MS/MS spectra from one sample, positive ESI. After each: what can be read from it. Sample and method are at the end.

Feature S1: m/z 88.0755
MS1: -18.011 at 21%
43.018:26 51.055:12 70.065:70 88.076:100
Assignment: Likely formula C4H9NO ([M+H]+, ion C4H10NO+). Estimated probability 0.86. Observed at 0.9 min. Energy setting: 50.
Candidates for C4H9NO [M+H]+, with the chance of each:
- 2-(1-Aziridinyl)ethanol, OCCN1CC1 0.17
- none of these 0.83
Peak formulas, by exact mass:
- 43.018 = C2H3O+
- 70.065 = C4H8N+
- 88.076 = C4H10NO+ (precursor)

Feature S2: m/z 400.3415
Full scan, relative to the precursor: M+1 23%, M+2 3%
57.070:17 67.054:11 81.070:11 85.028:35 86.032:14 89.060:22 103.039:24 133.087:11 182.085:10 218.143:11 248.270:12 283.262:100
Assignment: Ion formula C23H46NO4+; adduct and structure open. Observed at 0.9 min. Energy setting: 50.

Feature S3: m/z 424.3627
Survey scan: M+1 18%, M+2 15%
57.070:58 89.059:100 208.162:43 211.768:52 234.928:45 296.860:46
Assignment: [M+NH4]+ of C22H46O6; probably Laureth-5, CCCCCCCCCCCCOCCOCCOCCOCCOCCO or a near isomer. Some main peaks are unassigned, so the spectrum may be mixed. Observed at 0.8 min. Energy setting: 50.

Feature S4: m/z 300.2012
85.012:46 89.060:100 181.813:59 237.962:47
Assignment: Ion formula probably C12H30NO7+. This ion alone may not settle the call. The spectrum may be mixed. Observed at 0.9 min. Energy setting: 50.

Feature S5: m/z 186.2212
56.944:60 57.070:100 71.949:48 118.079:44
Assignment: Ion formula C12H28N+; adduct and structure open. Some main peaks are unassigned, so the spectrum may be mixed. The spectrum may be mixed. Observed at 0.9 min. Energy setting: 50.

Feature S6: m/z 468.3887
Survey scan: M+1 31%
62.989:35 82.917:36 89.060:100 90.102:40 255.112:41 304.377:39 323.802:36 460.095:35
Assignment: Ion formula probably C24H54NO7+. A better scan would help confirm this. Some main peaks are unassigned, so the spectrum may be mixed. Observed at 0.9 min. Energy setting: 50.

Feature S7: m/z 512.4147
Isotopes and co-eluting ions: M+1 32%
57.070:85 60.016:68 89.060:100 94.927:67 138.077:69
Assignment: Ion formula probably C26H58NO8+. Observed at 0.8 min. Energy setting: 50.

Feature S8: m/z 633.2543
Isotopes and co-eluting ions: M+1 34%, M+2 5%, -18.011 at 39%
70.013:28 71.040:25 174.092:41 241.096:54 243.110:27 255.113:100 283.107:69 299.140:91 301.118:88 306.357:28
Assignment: Ion formula probably C33H37N4O9+. The call may need more than this one scan. Estimated probability 0.77. Observed at 0.8 min. Energy setting: 50.
Peak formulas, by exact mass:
- 174.092 = C11H12NO+
- 241.096 = C14H13N2O2+
- 243.110 = C11H17NO5+•
- 255.113 = C15H15N2O2+
- 283.107 = C16H15N2O3+
- 301.118 = C16H17N2O4+

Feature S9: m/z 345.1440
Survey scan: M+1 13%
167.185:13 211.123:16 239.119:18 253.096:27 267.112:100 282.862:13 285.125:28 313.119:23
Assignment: Likely formula C18H20N2O5 ([M+H]+, ion C18H21N2O5+). Estimated probability 0.72. Observed at 0.9 min. Energy setting: 50.
Peak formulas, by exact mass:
- 211.123 = C14H15N2+
- 253.096 = C15H13N2O2+
- 267.112 = C16H15N2O2+
- 313.119 = C17H17N2O4+

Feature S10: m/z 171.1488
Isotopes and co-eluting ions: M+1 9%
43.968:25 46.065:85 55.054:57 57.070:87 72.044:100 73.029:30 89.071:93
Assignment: [M+H]+ of C9H18N2O, probably 3-Cyclohexyl-1,1-dimethylurea, CN(C)C(=O)NC1CCCCC1. Class: Organic carbonic acids and derivatives. Estimated probability 0.88. Observed at 0.8 min. Energy setting: 50.
Candidates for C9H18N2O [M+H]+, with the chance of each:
- 3-Cyclohexyl-1,1-dimethylurea, CN(C)C(=O)NC1CCCCC1 0.88
- none of these 0.12
Peak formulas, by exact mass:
- 46.065 = C2H8N+
- 55.054 = C4H7+
- 57.070 = C4H9+
- 72.044 = C3H6NO+
- 89.071 = C3H9N2O+

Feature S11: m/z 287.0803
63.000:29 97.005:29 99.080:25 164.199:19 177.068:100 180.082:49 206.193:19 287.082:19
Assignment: Tentatively CCC1(COP(C)(=O)OC)COP(C)(=O)OC1 (C9H20O6P2, [M+H]+). A better scan would help confirm this. Estimated probability 0.66. The spectrum may be mixed. Observed at 0.8 min. Energy setting: 50.
Candidates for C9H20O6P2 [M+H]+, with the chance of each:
- CCC1(COP(C)(=O)OC)COP(C)(=O)OC1 0.66
- none of these 0.34
Peak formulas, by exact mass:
- 97.005 = CH6O3P+
- 99.080 = C6H11O+
- 177.068 = C7H14O3P+
- 287.082 = C9H21O6P2+ (precursor)

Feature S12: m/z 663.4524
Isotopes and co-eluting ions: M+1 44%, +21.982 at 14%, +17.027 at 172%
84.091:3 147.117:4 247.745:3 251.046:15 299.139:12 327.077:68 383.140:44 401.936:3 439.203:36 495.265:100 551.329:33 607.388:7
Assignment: [M+H]+ of C42H63O4P; probably Tris(2,4-di-tert-butylphenyl)phosphate, CC(C)(C)c1ccc(OP(=O)(Oc2ccc(C(C)(C)C)cc2C(C)(C)C)Oc2ccc(C(C)(C)C)cc2C(C)(C)C)c(C(C)(C)C)c1 or a near isomer. Estimated probability 0.78. Observed at 0.8 min. Energy setting: 50.
Candidates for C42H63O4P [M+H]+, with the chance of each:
- Tris(2,4-di-tert-butylphenyl)phosphate, CC(C)(C)c1ccc(OP(=O)(Oc2ccc(C(C)(C)C)cc2C(C)(C)C)Oc2ccc(C(C)(C)C)cc2C(C)(C)C)c(C(C)(C)C)c1 0.45
- tris(3,5-ditert-butylphenyl) phosphate, CC(C)(C)c1cc(OP(=O)(Oc2cc(C(C)(C)C)cc(C(C)(C)C)c2)Oc2cc(C(C)(C)C)cc(C(C)(C)C)c2)cc(C(C)(C)C)c1 0.05
- tris[2-(2,4,4-trimethylpentan-2-yl)phenyl] phosphate, CC(C)(C)CC(C)(C)c1ccccc1OP(=O)(Oc1ccccc1C(C)(C)CC(C)(C)C)Oc1ccccc1C(C)(C)CC(C)(C)C 0.05
- none of these 0.45
Peak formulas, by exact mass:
- 147.117 = C11H15+
- 251.046 = C12H12O4P+
- 327.077 = C18H16O4P+
- 383.140 = C22H24O4P+
- 439.203 = C26H32O4P+
- 495.265 = C30H40O4P+
- 551.329 = C34H48O4P+

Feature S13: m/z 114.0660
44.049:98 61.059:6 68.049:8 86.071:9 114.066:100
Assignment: [M+H]+ of C4H7N3O, probably Creatinine, CN1CC(=O)NC1=N. Estimated probability 0.85. Observed at 0.8 min. Energy setting: 50.
Candidates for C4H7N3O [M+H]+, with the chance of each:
- Creatinine, CN1CC(=O)NC1=N 0.85
- none of these 0.15
Peak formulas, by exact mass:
- 44.049 = C2H6N+
- 86.071 = C3H8N3+
- 114.066 = C4H8N3O+ (precursor)

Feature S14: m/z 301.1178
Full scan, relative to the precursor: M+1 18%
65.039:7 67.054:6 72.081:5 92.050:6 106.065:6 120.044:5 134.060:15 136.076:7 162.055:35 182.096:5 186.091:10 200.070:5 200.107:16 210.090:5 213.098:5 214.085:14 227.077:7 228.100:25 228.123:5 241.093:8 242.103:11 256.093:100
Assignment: Ion formula C16H17N2O4+; adduct and structure open. This ion alone may not settle the call. Observed at 0.9 min. Energy setting: 50.

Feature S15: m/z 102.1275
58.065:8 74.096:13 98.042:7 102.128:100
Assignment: Likely formula C6H15N ([M+H]+, ion C6H16N+). Class: Organonitrogen compounds. Estimated probability 0.83. Observed at 0.8 min. Energy setting: 50.
Candidates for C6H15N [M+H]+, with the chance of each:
- Triethylamine, CCN(CC)CC 0.41
- hexylamine, CCCCCCN 0.17
- none of these 0.42
Peak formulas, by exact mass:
- 58.065 = C3H8N+
- 74.096 = C4H12N+
- 102.128 = C6H16N+ (precursor)

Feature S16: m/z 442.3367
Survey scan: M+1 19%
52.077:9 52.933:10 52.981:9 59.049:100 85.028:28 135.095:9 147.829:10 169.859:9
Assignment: Tentatively PPG (7), CC(O)COC(C)COC(C)COC(C)COC(C)COC(C)COC(C)CO (C21H44O8, [M+NH4]+). A better scan would help confirm this. Estimated probability 0.53. Observed at 0.9 min. Energy setting: 50.
Candidates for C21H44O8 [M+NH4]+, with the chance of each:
- PPG (7), CC(O)COC(C)COC(C)COC(C)COC(C)COC(C)COC(C)CO 0.53
- none of these 0.47
Peak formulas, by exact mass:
- 59.049 = C3H7O+
- 85.028 = C4H5O2+

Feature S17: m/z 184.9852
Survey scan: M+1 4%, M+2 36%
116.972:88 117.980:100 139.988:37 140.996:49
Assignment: Reads as inorganic or metal-containing ion. Estimated probability 0.65. Observed at 0.8 min. Energy setting: 50.

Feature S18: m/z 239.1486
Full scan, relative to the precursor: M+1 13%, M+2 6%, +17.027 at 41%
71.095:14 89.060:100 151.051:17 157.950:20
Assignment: Tentatively pentaethylene glycol, OCCOCCOCCOCCOCCO (C10H22O6, [M+H]+). Estimated probability 0.52. Observed at 0.9 min. Energy setting: 50.
Candidates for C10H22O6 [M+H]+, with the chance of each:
- pentaethylene glycol, OCCOCCOCCOCCOCCO 0.52
- none of these 0.48
Peak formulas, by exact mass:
- 89.060 = C4H9O2+

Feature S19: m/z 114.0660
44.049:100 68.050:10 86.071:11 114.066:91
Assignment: [M+H]+ of C4H7N3O, probably Creatinine, CN1CC(=O)NC1=N. Estimated probability 0.84. Observed at 0.9 min. Energy setting: 50.
Candidates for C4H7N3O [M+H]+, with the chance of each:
- Creatinine, CN1CC(=O)NC1=N 0.84
- none of these 0.16
Peak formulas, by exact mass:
- 44.049 = C2H6N+
- 86.071 = C3H8N3+
- 114.066 = C4H8N3O+ (precursor)

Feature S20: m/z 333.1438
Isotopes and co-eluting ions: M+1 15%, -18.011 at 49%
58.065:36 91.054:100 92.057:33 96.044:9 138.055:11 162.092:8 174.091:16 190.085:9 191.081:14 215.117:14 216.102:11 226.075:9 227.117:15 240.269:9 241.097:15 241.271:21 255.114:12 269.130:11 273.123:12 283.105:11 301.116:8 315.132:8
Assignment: Ion formula probably C17H21N2O5+. Estimated probability 0.53. Observed at 0.9 min. Energy setting: 50.
Peak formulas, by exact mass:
- 58.065 = C3H8N+
- 91.054 = C7H7+
- 96.044 = C5H6NO+
- 138.055 = C7H8NO2+
- 162.092 = C10H12NO+
- 174.091 = C11H12NO+
- 191.081 = C10H11N2O2+
- 215.117 = C13H15N2O+
- 216.102 = C13H14NO2+
- 227.117 = C14H15N2O+
- 241.097 = C14H13N2O2+
- 273.123 = C15H17N2O3+

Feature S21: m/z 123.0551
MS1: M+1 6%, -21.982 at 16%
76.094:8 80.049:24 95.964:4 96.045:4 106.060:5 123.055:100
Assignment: Tentatively Isonicotinamide, NC(=O)c1ccncc1 or a related isomer (C6H6N2O, [M+H]+). Estimated probability 0.53. Observed at 0.9 min. Energy setting: 50.
Candidates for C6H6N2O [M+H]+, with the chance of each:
- Nicotinamide, NC(=O)c1cccnc1 0.30
- Isonicotinamide, NC(=O)c1ccncc1 0.30
- none of these 0.40
Peak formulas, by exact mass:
- 80.049 = C5H6N+
- 96.045 = C5H6NO+
- 123.055 = C6H7N2O+ (precursor)

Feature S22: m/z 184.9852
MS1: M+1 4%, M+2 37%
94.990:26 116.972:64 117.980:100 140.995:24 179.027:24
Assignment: Reads as inorganic or metal-containing ion. A better scan would help confirm this. Estimated probability 0.78. Observed at 0.9 min. Energy setting: 50.

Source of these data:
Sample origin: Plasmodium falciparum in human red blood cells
Mass spectrometer: Thermo Orbitrap Exploris 240
Material: red blood cells
Dose: 41 µM
Health: infected
Time: 12 h
Strain: PfD7-GFP
Sample: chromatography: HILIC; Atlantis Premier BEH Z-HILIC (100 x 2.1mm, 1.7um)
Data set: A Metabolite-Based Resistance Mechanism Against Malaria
